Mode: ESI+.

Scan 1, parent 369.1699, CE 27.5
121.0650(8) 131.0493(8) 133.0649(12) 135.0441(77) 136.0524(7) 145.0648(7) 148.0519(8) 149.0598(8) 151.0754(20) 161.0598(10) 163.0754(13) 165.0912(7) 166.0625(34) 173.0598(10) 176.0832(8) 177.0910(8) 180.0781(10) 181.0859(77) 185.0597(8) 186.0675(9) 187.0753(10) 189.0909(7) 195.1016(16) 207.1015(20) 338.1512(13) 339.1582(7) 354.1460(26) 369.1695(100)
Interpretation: Ion formula probably C22H25O5+.
Fragment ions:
- m/z 121.0650 C8H9O+
- m/z 131.0493 C9H7O+
- m/z 133.0649 C9H9O+
- m/z 135.0441 C8H7O2+
- m/z 145.0648 C10H9O+
- m/z 149.0598 C9H9O2+
- m/z 151.0754 C9H11O2+
- m/z 161.0598 C10H9O2+
- m/z 163.0754 C10H11O2+
- m/z 165.0912 C10H13O2+
- m/z 166.0625 C9H10O3+•
- m/z 173.0598 C11H9O2+
- m/z 177.0910 C11H13O2+
- m/z 180.0781 C10H12O3+•
- m/z 181.0859 C10H13O3+
- m/z 185.0597 C12H9O2+
- m/z 186.0675 C12H10O2+•
- m/z 187.0753 C12H11O2+
- m/z 189.0909 C12H13O2+
- m/z 195.1016 C11H15O3+
- m/z 207.1015 C12H15O3+
- m/z 338.1512 C21H22O4+•
- m/z 354.1460 C21H22O5+•
- m/z 369.1695 C22H25O5+ precursor

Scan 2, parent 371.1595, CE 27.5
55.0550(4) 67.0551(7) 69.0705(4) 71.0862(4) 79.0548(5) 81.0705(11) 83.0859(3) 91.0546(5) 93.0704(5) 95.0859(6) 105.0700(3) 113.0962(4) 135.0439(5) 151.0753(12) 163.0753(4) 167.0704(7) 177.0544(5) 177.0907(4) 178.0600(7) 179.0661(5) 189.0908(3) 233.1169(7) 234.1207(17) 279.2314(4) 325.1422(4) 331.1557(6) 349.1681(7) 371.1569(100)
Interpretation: By mass alone: 113.0962 C7H13O+, 105.0700 C8H9+, 95.0859 C7H11+, 93.0704 C7H9+, 91.0546 C7H7+, 83.0859 C6H11+, 81.0705 C6H9+, 79.0548 C6H7+. Possible markers: 91.0546 (benzyl or tropylium). Ranked ion formulas (unconfirmed): C20H23N2O5+ (score 0.10, explains 67%).

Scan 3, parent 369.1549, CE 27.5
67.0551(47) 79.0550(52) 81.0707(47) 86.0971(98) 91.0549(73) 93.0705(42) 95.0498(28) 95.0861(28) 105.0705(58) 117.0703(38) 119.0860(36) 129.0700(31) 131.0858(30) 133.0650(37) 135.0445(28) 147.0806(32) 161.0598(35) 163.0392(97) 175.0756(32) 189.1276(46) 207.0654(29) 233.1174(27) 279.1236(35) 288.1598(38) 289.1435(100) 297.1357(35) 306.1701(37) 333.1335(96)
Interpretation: Losses from the precursor: 2 H2O to 333.1335. By mass alone: 131.0858 C10H11+, 129.0700 C10H9+, 119.0860 C9H11+, 117.0703 C9H9+, 95.0861 C7H11+, 93.0705 C7H9+.

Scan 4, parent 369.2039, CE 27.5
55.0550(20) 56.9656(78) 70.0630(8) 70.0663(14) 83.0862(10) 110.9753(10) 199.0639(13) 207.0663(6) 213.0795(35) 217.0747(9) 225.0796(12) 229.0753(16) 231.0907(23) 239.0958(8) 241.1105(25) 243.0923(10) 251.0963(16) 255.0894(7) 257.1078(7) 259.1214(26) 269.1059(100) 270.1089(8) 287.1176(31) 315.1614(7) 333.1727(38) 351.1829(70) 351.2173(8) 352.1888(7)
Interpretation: Reads as metal adduct ion.

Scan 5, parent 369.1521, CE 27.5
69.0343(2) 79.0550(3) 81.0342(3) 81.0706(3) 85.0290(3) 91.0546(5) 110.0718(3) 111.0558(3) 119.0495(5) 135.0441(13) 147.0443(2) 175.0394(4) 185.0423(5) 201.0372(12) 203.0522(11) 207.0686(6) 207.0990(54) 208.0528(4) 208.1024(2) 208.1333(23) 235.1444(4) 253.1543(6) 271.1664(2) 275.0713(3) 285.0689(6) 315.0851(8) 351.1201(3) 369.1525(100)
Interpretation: Ion C16H26NaO8+, likely [M+Na]+ of C16H26O8; structure open.
Fragment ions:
- m/z 69.0343 C4H5O+
- m/z 79.0550 C6H7+
- m/z 81.0342 C5H5O+
- m/z 81.0706 C6H9+
- m/z 85.0290 C4H5O2+
- m/z 91.0546 C7H7+
- m/z 119.0495 C8H7O+
- m/z 135.0441 C8H7O2+
- m/z 147.0443 C9H7O2+
- m/z 175.0394 C10H7O3+
- m/z 185.0423 C6H10NaO5+
- m/z 201.0372 C6H10NaO6+
- m/z 203.0522 C6H12NaO6+
- m/z 207.0990 C10H16NaO3+
- m/z 369.1525 C16H26NaO8+ precursor

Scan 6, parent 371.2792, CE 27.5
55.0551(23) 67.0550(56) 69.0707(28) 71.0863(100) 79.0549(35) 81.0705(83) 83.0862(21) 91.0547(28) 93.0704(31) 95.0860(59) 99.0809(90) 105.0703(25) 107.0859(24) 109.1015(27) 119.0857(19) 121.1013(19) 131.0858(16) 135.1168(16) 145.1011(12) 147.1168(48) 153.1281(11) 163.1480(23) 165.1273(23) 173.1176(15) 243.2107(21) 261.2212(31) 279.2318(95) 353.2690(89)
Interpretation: Ion C21H39O5+, likely [M+H]+ of C21H38O5; structure open.
Fragment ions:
- m/z 55.0551 C4H7+
- m/z 67.0550 C5H7+
- m/z 69.0707 C5H9+
- m/z 71.0863 C5H11+
- m/z 79.0549 C6H7+
- m/z 81.0705 C6H9+
- m/z 83.0862 C6H11+
- m/z 91.0547 C7H7+
- m/z 93.0704 C7H9+
- m/z 95.0860 C7H11+
- m/z 99.0809 C6H11O+
- m/z 105.0703 C8H9+
- m/z 107.0859 C8H11+
- m/z 109.1015 C8H13+
- m/z 119.0857 C9H11+
- m/z 121.1013 C9H13+
- m/z 131.0858 C10H11+
- m/z 135.1168 C10H15+
- m/z 145.1011 C11H13+
- m/z 147.1168 C11H15+
- m/z 153.1281 C10H17O+
- m/z 163.1480 C12H19+
- m/z 165.1273 C11H17O+
- m/z 173.1176 C9H17O3+
- m/z 243.2107 C18H27+
- m/z 261.2212 C18H29O+
- m/z 279.2318 C18H31O2+
- m/z 353.2690 C21H37O4+

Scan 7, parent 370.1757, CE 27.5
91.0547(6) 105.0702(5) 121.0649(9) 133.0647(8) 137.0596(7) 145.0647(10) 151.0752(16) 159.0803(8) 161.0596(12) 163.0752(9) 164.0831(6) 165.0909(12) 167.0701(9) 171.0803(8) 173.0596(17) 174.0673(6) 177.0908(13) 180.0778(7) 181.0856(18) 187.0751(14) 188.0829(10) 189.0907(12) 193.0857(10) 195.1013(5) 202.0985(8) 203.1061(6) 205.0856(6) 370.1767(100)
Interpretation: Ranked ion formulas (unconfirmed): C20H24N3O4+ (score 0.52, explains 100%). The first would be C20H23N3O4 as [M+H]+. If C20H24N3O4+: fragments: 205.0856 C12H13O3+, 203.1061 C13H15O2+, 202.0985 C11H12N3O+, 195.1013 C11H15O3+, 193.0857 C11H13O3+, 189.0907 C12H13O2+, 188.0829 C10H10N3O+, 187.0751 C12H11O2+, 181.0856 C10H13O3+, 180.0778 C8H10N3O2+, 177.0908 C11H13O2+, 174.0673 C9H8N3O+, 173.0596 C11H9O2+, 171.0803 C12H11O+, 167.0701 C9H11O3+, 165.0909 C10H13O2+, 163.0752 C10H11O2+, 161.0596 C10H9O2+, 159.0803 C11H11O+, 151.0752 C9H11O2+, 145.0647 C10H9O+, 137.0596 C8H9O2+, 133.0647 C9H9O+, 121.0649 C8H9O+, 105.0702 C8H9+, 91.0547 C7H7+.

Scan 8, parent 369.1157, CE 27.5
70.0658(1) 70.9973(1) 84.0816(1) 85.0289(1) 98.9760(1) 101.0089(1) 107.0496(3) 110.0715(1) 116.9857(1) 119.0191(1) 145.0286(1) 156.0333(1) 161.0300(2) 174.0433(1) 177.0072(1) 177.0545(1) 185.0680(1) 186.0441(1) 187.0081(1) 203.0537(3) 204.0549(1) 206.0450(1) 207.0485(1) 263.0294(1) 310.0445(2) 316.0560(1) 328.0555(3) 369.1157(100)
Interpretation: By mass alone: 110.0715 C5H8N3+, 107.0496 C7H7O+, 85.0289 C4H5O2+. Possible markers: 110.0715 (histidine immonium).

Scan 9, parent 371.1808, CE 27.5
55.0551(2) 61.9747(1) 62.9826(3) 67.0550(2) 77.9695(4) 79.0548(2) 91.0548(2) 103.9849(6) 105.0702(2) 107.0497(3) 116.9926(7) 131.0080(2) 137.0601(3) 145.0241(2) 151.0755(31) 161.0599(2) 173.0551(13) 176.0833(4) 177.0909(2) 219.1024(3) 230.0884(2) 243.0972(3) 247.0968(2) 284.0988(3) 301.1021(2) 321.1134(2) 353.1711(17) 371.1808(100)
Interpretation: Losses from the precursor: H2O to 353.1711. By mass alone: 151.0755 C9H11O2+, 137.0601 C8H9O2+, 107.0497 C7H7O+, 105.0702 C8H9+, 91.0548 C7H7+, 79.0548 C6H7+.

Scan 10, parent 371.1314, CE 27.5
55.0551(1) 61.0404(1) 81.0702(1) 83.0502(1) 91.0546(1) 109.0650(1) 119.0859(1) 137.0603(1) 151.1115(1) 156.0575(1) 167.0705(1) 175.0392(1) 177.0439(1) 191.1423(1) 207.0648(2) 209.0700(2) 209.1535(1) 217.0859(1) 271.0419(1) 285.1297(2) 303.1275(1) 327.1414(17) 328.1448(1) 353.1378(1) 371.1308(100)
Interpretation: Ion formula probably C15H24NaO9+.
Fragment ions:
- m/z 55.0551 C4H7+
- m/z 81.0702 C6H9+
- m/z 83.0502 C5H7O+
- m/z 109.0650 C7H9O+
- m/z 119.0859 C9H11+
- m/z 137.0603 C8H9O2+
- m/z 151.1115 C10H15O+
- m/z 167.0705 C9H11O3+
- m/z 175.0392 C10H7O3+
- m/z 217.0859 C13H13O3+
- m/z 271.0419 C9H12NaO8+
- m/z 327.1414 C14H24NaO7+
- m/z 371.1308 C15H24NaO9+ precursor

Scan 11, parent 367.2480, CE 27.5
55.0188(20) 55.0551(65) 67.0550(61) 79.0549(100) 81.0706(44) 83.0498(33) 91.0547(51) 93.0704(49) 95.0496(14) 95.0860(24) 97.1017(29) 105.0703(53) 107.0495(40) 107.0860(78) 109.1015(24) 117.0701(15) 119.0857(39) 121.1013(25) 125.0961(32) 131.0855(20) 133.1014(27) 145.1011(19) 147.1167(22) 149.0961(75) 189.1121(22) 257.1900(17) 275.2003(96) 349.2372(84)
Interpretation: Tentatively the lipid MG 18:4;O (C21H34O5, [M+H]+).
Fragment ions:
- m/z 55.0188 C3H3O+
- m/z 55.0551 C4H7+
- m/z 67.0550 C5H7+
- m/z 79.0549 C6H7+
- m/z 81.0706 C6H9+
- m/z 83.0498 C5H7O+
- m/z 91.0547 C7H7+
- m/z 93.0704 C7H9+
- m/z 95.0496 C6H7O+
- m/z 95.0860 C7H11+
- m/z 97.1017 C7H13+
- m/z 105.0703 C8H9+
- m/z 107.0495 C7H7O+
- m/z 107.0860 C8H11+
- m/z 109.1015 C8H13+
- m/z 117.0701 C9H9+
- m/z 119.0857 C9H11+
- m/z 121.1013 C9H13+
- m/z 125.0961 C8H13O+
- m/z 131.0855 C10H11+
- m/z 133.1014 C10H13+
- m/z 145.1011 C11H13+
- m/z 147.1167 C11H15+
- m/z 149.0961 C10H13O+
- m/z 189.1121 C9H17O4+
- m/z 257.1900 C18H25O+
- m/z 275.2003 C18H27O2+
- m/z 349.2372 C21H33O4+

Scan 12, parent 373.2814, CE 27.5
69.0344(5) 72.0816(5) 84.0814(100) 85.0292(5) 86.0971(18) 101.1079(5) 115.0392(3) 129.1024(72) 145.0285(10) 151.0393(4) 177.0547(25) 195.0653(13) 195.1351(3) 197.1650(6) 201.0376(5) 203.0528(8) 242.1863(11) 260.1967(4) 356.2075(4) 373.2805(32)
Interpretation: [M+H]+ of C18H36N4O4; a weak lead is Leu-Lys-Leu, CC(C)CC(N)C(=O)NC(CCCCN)C(=O)NC(CC(C)C)C(=O)O or something close to it. Likely class: Polypeptides.
Fragment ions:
- m/z 69.0344 C4H5O+
- m/z 72.0816 C4H10N+
- m/z 84.0814 C5H10N+
- m/z 85.0292 C4H5O2+
- m/z 86.0971 C5H12N+
- m/z 101.1079 C5H13N2+
- m/z 129.1024 C6H13N2O+
- m/z 145.0285 C9H5O2+
- m/z 177.0547 C10H9O3+
- m/z 195.0653 C10H11O4+
- m/z 197.1650 C11H21N2O+
- m/z 242.1863 C12H24N3O2+
- m/z 373.2805 C18H37N4O4+ precursor

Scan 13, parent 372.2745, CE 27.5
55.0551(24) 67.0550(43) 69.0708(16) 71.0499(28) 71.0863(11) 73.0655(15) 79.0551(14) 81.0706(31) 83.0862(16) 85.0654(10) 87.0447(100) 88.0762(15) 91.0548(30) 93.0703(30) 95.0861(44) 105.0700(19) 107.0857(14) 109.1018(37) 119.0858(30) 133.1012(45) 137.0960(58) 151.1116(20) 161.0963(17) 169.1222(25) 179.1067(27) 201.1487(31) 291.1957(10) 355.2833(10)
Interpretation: Ion C20H38NO5+, likely [M+NH4]+ of C20H34O5; structure open.
Fragment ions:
- m/z 55.0551 C4H7+
- m/z 67.0550 C5H7+
- m/z 69.0708 C5H9+
- m/z 71.0499 C4H7O+
- m/z 71.0863 C5H11+
- m/z 73.0655 C4H9O+
- m/z 79.0551 C6H7+
- m/z 81.0706 C6H9+
- m/z 83.0862 C6H11+
- m/z 85.0654 C5H9O+
- m/z 87.0447 C4H7O2+
- m/z 91.0548 C7H7+
- m/z 93.0703 C7H9+
- m/z 95.0861 C7H11+
- m/z 105.0700 C8H9+
- m/z 107.0857 C8H11+
- m/z 109.1018 C8H13+
- m/z 119.0858 C9H11+
- m/z 133.1012 C10H13+
- m/z 137.0960 C9H13O+
- m/z 151.1116 C10H15O+
- m/z 161.0963 C11H13O+
- m/z 169.1222 C10H17O2+
- m/z 179.1067 C11H15O2+
- m/z 201.1487 C11H21O3+
- m/z 291.1957 C18H27O3+

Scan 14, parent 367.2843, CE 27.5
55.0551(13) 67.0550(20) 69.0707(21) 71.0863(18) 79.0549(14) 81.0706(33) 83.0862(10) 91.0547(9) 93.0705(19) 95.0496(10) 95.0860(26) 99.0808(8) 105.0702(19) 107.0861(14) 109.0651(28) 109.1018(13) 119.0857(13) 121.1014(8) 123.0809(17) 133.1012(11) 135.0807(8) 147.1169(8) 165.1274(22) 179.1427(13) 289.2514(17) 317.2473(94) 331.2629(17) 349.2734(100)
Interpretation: Ion C22H39O4+, likely [M+H]+ of C22H38O4; structure open.
Fragment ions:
- m/z 55.0551 C4H7+
- m/z 67.0550 C5H7+
- m/z 69.0707 C5H9+
- m/z 71.0863 C5H11+
- m/z 79.0549 C6H7+
- m/z 81.0706 C6H9+
- m/z 83.0862 C6H11+
- m/z 91.0547 C7H7+
- m/z 93.0705 C7H9+
- m/z 95.0496 C6H7O+
- m/z 95.0860 C7H11+
- m/z 99.0808 C6H11O+
- m/z 105.0702 C8H9+
- m/z 107.0861 C8H11+
- m/z 109.0651 C7H9O+
- m/z 109.1018 C8H13+
- m/z 119.0857 C9H11+
- m/z 121.1014 C9H13+
- m/z 123.0809 C8H11O+
- m/z 133.1012 C10H13+
- m/z 135.0807 C9H11O+
- m/z 147.1169 C11H15+
- m/z 165.1274 C11H17O+
- m/z 179.1427 C12H19O+
- m/z 317.2473 C21H33O2+
- m/z 331.2629 C22H35O2+
- m/z 349.2734 C22H37O3+

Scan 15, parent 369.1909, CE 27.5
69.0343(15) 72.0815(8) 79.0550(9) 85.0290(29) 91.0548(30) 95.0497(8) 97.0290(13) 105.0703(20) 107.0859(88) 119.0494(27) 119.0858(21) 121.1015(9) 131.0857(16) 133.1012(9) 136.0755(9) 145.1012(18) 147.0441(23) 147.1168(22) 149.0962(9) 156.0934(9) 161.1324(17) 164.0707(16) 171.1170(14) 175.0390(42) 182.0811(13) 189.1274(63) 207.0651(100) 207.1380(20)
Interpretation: Ion C19H29O7+, likely [M+H]+ of C19H28O7; structure open.
Fragment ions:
- m/z 69.0343 C4H5O+
- m/z 79.0550 C6H7+
- m/z 85.0290 C4H5O2+
- m/z 91.0548 C7H7+
- m/z 95.0497 C6H7O+
- m/z 97.0290 C5H5O2+
- m/z 105.0703 C8H9+
- m/z 107.0859 C8H11+
- m/z 119.0494 C8H7O+
- m/z 119.0858 C9H11+
- m/z 121.1015 C9H13+
- m/z 131.0857 C10H11+
- m/z 133.1012 C10H13+
- m/z 145.1012 C11H13+
- m/z 147.0441 C9H7O2+
- m/z 147.1168 C11H15+
- m/z 149.0962 C10H13O+
- m/z 161.1324 C12H17+
- m/z 171.1170 C13H15+
- m/z 175.0390 C10H7O3+
- m/z 189.1274 C13H17O+
- m/z 207.0651 C11H11O4+
- m/z 207.1380 C13H19O2+

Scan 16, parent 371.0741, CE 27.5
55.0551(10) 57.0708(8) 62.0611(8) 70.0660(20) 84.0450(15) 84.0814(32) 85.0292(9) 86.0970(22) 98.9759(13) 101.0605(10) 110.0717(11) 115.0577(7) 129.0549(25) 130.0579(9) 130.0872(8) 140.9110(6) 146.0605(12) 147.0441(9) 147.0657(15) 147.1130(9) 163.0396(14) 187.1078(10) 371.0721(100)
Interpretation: By mass alone: 147.1130 C6H15N2O2+, 147.0657 C6H11O4+, 129.0549 C6H9O3+, 110.0717 C5H8N3+, 86.0970 C5H12N+. Possible markers: 110.0717 (histidine immonium), 86.0970 (leucine or isoleucine immonium).

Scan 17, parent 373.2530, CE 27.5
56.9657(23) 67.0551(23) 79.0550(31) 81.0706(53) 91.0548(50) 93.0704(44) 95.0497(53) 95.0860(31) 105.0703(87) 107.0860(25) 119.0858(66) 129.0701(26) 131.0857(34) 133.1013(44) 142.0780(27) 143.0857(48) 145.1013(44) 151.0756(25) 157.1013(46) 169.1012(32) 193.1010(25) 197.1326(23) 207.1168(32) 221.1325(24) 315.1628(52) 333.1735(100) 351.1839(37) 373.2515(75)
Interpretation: By mass alone: 169.1012 C13H13+, 157.1013 C12H13+, 151.0756 C9H11O2+, 145.1013 C11H13+, 143.0857 C11H11+, 133.1013 C10H13+, 131.0857 C10H11+, 129.0701 C10H9+, 119.0858 C9H11+, 107.0860 C8H11+, 105.0703 C8H9+, 95.0860 C7H11+, 95.0497 C6H7O+, 93.0704 C7H9+, 91.0548 C7H7+. Possible markers: 91.0548 (benzyl or tropylium).

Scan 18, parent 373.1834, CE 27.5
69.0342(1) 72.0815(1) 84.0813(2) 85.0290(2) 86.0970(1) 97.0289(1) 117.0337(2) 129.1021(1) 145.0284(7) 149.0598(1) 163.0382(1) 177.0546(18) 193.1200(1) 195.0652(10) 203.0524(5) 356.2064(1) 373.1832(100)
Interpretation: By mass alone: 97.0289 C5H5O2+, 84.0813 C5H10N+. Ranked ion formulas (unconfirmed): C16H30NaO8+ (score 0.31, explains 67%).

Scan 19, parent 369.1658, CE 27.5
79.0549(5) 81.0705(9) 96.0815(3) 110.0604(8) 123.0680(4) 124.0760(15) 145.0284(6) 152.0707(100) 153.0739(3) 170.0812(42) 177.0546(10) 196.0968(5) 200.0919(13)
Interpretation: Ranked ion formulas (unconfirmed): C17H25N2O7+ (score 0.51, explains 79%). The first would be C17H24N2O7 as [M+H]+. If C17H25N2O7+: main product ions: 200.0919 C9H14NO4+, 196.0968 C10H14NO3+, 177.0546 C10H9O3+, 170.0812 C8H12NO3+, 152.0707 C8H10NO2+, 145.0284 C9H5O2+, 124.0760 C7H10NO+, 110.0604 C6H8NO+, 81.0705 C6H9+, 79.0549 C6H7+.

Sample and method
Organism listed for the study: Rostellularia procumbens
Instrument: Q Exactive
Title: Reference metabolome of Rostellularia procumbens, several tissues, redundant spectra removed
